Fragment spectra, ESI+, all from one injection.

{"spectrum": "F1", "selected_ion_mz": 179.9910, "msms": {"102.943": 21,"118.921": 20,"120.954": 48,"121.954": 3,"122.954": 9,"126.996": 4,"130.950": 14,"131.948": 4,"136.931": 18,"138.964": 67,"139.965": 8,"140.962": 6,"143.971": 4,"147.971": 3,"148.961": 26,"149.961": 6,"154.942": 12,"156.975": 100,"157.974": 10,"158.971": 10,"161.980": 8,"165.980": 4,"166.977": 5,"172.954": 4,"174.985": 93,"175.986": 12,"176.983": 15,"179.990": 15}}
Reads as inorganic or metal-containing ion. (p = 0.80). It comes off at 0.2 min.

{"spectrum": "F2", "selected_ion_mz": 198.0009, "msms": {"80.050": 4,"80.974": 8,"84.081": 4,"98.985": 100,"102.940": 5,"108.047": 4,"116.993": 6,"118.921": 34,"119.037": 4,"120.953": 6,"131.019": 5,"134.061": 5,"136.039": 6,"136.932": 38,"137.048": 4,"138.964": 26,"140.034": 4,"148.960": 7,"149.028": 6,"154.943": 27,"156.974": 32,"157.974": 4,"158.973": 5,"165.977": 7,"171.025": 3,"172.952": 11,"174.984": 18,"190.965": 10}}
Reads as inorganic or metal-containing ion. (p = 0.80). It comes off at 0.3 min.

{"spectrum": "F3", "selected_ion_mz": 152.0570, "msms": {"77.038": 4,"81.010": 7,"82.040": [10, "C3H4N3+ loss of C2H2N2O"],"92.025": 4,"95.060": 5,"108.021": 5,"110.035": [100, "C4H4N3O+ loss of CH2N2"],"111.038": 9,"118.922": 9,"128.046": 5,"128.989": 4,"135.030": [99, "C5H3N4O+ loss of NH3"],"136.014": 57,"136.927": 5,"152.058": [24, "C5H6N5O+ precursor"]}}
The ion is C5H6N5O+. Likely class: Imidazopyrimidines. This scan alone may not settle the call. (p = 0.95). It comes off at 0.3 min.

{"spectrum": "F4", "selected_ion_mz": 174.0554, "msms": {"84.960": 4,"90.904": 12,"99.007": 5,"101.044": 4,"115.075": 4,"128.050": [100, "C9H6N+ loss of CH2O2"],"129.052": 23,"146.035": 5,"146.060": [29, "C9H8NO+ loss of CO"],"147.058": 4}}
The ion is C10H8NO2+. Likely class: Indoles and derivatives. This scan alone may not settle the call. (p = 0.96). It comes off at 1.4 min.
Candidates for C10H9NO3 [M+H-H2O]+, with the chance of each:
0.30 (2-oxo-2,3-dihydro-1H-indol-3-yl)acetic acid, O=C(O)CC1C(O)=Nc2ccccc21
0.70 other

{"spectrum": "F5", "selected_ion_mz": 430.2442, "msms": {"81.071": 3,"84.083": 8,"99.045": [7, "C5H7O2+"],"102.091": [4, "C5H12NO+"],"112.993": 3,"115.038": [12, "C5H7O3+ from *C(=O)CCC(=O)OC"],"123.116": [12, "C9H15+"],"159.065": [35, "C7H11O4+ from *CCOC(=O)CCC(=O)OC"],"176.094": 3,"197.078": 3,"200.090": 4,"213.106": 4,"216.124": [100, "C10H18NO4+"],"217.126": 14,"242.135": 3,"267.121": 3,"274.108": 3,"341.072": 4,"349.204": 4,"428.247": 3,"430.240": [8, "C21H36NO8+ precursor"]}}
Likely COC(=O)CCC(=O)OCCN1C(C)(C)CC(OC(=O)CCC(=O)OC)CC1(C)C (C21H35NO8, [M+H]+). Likely class: Carboxylic acids and derivatives. (p = 0.77). It comes off at 3.5 min.
Candidates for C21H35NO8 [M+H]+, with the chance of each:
0.77 COC(=O)CCC(=O)OCCN1C(C)(C)CC(OC(=O)CCC(=O)OC)CC1(C)C
0.23 other

{"spectrum": "F6", "selected_ion_mz": 311.0920, "msms": {"107.050": [7, "C7H7O+"],"119.049": 2,"121.029": 4,"145.064": [6, "C10H9O+"],"171.044": 3,"173.056": 2,"191.086": [6, "C15H11+"],"209.095": [4, "C15H13O+"],"210.068": 2,"211.076": [6, "C14H11O2+"],"218.072": 3,"219.080": [16, "C16H11O+ loss of C2H4O4"],"220.088": 3,"221.096": 3,"223.078": 2,"231.082": 4,"235.072": 2,"237.092": [9, "C16H13O2+ loss of C2H2O3"],"238.094": 3,"247.076": [100, "C17H11O2+ loss of CH2O2 + H2O"],"248.079": 15,"249.088": 6,"253.091": 3,"265.086": [11, "C17H13O3+ loss of CH2O2"],"267.103": 2,"275.069": 3,"277.084": 3,"311.091": [5, "C18H15O5+ precursor"]}}
Ion C18H15O5+, likely [M+H]+ of C18H14O5; structure open. (p = 0.88). It comes off at 3.5 min.

{"spectrum": "F7", "selected_ion_mz": 281.1180, "msms": {"105.071": [8, "C8H9+"],"107.050": [100, "C7H7O+"],"108.053": 7,"121.027": 5,"131.047": 9,"133.064": [31, "C9H9O+"],"134.067": 9,"145.066": [38, "C10H9O+"],"146.070": 6,"159.079": [16, "C11H11O+"],"161.060": [51, "C10H9O2+"],"162.068": 12,"175.077": 4,"178.076": 4,"187.079": 9,"191.083": 4,"201.048": 4,"220.092": 4,"221.100": 6,"224.087": 5,"225.022": 4,"231.080": 4,"238.095": 4,"239.107": [11, "C16H15O2+ loss of C2H2O"],"240.108": 4,"243.027": 4,"263.107": [24, "C18H15O2+ loss of H2O"],"279.115": 4}}
The ion is C18H17O3+. (p = 1.00). It comes off at 3.6 min.
Candidates, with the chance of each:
0.24 Enterolactone, O=C1OCC(Cc2cccc(O)c2)C1Cc1cccc(O)c1 as [M+H-H2O]+
0.09 O=CC(=Cc1ccc(O)cc1)CC=Cc1ccc(O)cc1 as [M+H]+
0.67 other

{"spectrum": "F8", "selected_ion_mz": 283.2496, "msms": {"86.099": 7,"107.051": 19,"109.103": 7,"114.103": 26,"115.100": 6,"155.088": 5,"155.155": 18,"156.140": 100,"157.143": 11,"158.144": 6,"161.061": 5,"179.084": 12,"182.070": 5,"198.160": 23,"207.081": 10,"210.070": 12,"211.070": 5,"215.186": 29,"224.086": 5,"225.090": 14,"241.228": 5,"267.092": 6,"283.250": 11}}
Ion formula probably C15H31N4O+. Much of the strong signal is not assigned to this ion. It comes off at 3.7 min.

{"spectrum": "F9", "selected_ion_mz": 309.2066, "msms": {"92.053": 9,"95.086": [5, "C7H11+"],"98.987": 5,"105.071": 4,"107.085": [6, "C8H11+"],"108.045": 17,"109.064": [6, "C7H9O+"],"122.057": 6,"123.080": [7, "C8H11O+"],"127.050": 5,"129.070": [5, "C10H9+"],"131.089": 6,"133.067": 5,"141.050": 4,"145.101": [5, "C11H13+"],"147.115": 5,"149.094": 5,"155.072": [8, "C8H11O3+"],"156.012": 37,"156.077": 100,"159.115": 5,"173.059": 8,"175.107": 4,"218.025": 7,"230.076": 6,"230.117": 5,"245.102": 11,"307.155": 5}}
Ion formula probably C18H29O4+. This spectrum alone may not be enough to confirm it. (p = 0.73). It comes off at 3.8 min.

{"spectrum": "F10", "selected_ion_mz": 311.0812, "msms": {"92.050": [13, "C6H6N+ from *c1ccc(N)cc1"],"93.056": 2,"108.045": [37, "C6H6NO+"],"109.048": 2,"110.060": 1,"126.067": 1,"127.051": 4,"140.046": 1,"141.054": 5,"154.062": [10, "C6H8N3O2+ from *Nc1cc(OC)nc(OC)n1"],"155.069": 7,"156.011": [34, "C6H6NO2S+ from *S(=O)(=O)c1ccc(N)cc1"],"156.077": [100, "C6H10N3O2+ from *Nc1cc(OC)nc(OC)n1"],"157.015": 2,"157.049": 2,"157.080": 8,"158.008": 1,"173.058": 9,"218.023": [7, "C6H8N3O4S+ from *S(=O)(=O)Nc1cc(OC)nc(OC)n1"],"230.080": 4,"245.103": [10, "C12H13N4O2+ loss of H2O2S"],"246.107": 2,"311.081": [15, "C12H15N4O4S+ precursor"]}}
Likely Sulfadimethoxine, COc1cc(NS(=O)(=O)c2ccc(N)cc2)nc(OC)n1 (C12H14N4O4S, [M+H]+). (p = 0.79). It comes off at 3.9 min.
Candidates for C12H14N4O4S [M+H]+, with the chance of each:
0.79 Sulfadimethoxine, COc1cc(NS(=O)(=O)c2ccc(N)cc2)nc(OC)n1
0.09 sulphamoprine, COc1cc(OC)nc(NS(=O)(=O)c2ccc(N)cc2)n1
0.05 Sulfadoxine, COc1ncnc(NS(=O)(=O)c2ccc(N)cc2)c1OC
0.07 other

{"spectrum": "F11", "selected_ion_mz": 495.1658, "msms": {"251.071": [10, "C16H11O3+"],"252.073": 4,"265.079": 4,"325.117": 3,"333.068": 3,"353.121": 3,"363.108": 3,"367.144": 3,"371.128": [5, "C24H19O4+"],"381.111": [6, "C25H17O4+"],"382.121": 3,"385.144": 3,"387.099": 4,"388.102": 4,"389.136": 3,"395.129": [28, "C26H19O4+"],"396.135": 6,"405.117": [4, "C20H21O9+ loss of C7H6"],"413.141": [23, "C26H21O5+ loss of CH6O4"],"414.144": 11,"423.122": [100, "C27H19O5+ loss of H8O4"],"424.123": 36,"425.132": 3,"432.152": 3,"441.133": [15, "C27H21O6+ loss of 3 H2O"],"442.134": 5,"459.143": [23, "C27H23O7+ loss of 2 H2O"],"460.149": 6}}
Ion formula probably C27H27O9+. (p = 0.52). It comes off at 3.9 min.

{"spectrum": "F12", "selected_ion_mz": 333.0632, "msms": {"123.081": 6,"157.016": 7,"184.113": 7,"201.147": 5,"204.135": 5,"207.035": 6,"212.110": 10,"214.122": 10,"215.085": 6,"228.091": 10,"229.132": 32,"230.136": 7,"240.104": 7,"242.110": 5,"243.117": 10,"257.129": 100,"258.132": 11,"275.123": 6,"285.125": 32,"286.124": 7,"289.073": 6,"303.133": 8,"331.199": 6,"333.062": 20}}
The ion is C12H14N4NaO4S+. This ion alone may not settle the call. Much of the strong signal is not assigned to this ion. It comes off at 3.9 min.

{"spectrum": "F13", "selected_ion_mz": 411.1934, "msms": {"117.033": [10, "C8H5O+"],"119.051": 9,"145.028": [53, "C9H5O2+"],"146.034": 3,"147.044": [57, "C9H7O2+ coumaroyl acylium"],"148.049": 5,"153.053": 4,"165.072": 3,"177.055": [100, "C10H9O3+ feruloyl acylium"],"178.059": 5,"218.120": 4,"223.093": 7,"224.103": 4,"235.149": [13, "C18H19+"],"248.128": 3,"265.105": 3,"265.154": [8, "C14H21N2O3+"],"279.109": 5,"293.101": 4,"408.274": 22,"409.268": 5}}
Likely COc1cc(C=CC(=O)NCCCCNC(=O)C=Cc2ccc(O)cc2)ccc1O (C23H26N2O5, [M+H]+). Likely class: Cinnamic acids and derivatives. (p = 0.71). It comes off at 3.9 min.
Candidates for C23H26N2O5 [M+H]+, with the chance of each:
0.71 COc1cc(C=CC(=O)NCCCCNC(=O)C=Cc2ccc(O)cc2)ccc1O
0.04 Coumaroyl feruloylputrescine, COc1cc(C=CC(=O)N(CCCCN)C(=O)C=Cc2ccc(O)cc2)ccc1O
0.25 other

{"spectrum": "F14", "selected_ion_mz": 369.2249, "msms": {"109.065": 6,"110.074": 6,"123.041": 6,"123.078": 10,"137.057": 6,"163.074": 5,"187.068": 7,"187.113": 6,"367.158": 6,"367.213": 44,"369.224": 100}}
Ion formula probably C18H34NaO6+. This scan alone may not settle the call. It comes off at 3.9 min.

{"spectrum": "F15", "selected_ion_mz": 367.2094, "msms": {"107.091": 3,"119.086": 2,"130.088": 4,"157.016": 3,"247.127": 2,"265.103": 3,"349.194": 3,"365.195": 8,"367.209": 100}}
Ion formula probably C18H32NaO6+. This scan alone may not settle the call. It comes off at 4.1 min.

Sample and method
Species: Ceratotherium simum simum
Mass spectrometer: maXis
Preparation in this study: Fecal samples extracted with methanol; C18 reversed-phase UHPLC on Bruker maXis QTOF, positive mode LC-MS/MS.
Sample metadata: material: feces; method: C18 UHPLC, Bruker maXis QTOF, positive mode; extract: methanol
Title: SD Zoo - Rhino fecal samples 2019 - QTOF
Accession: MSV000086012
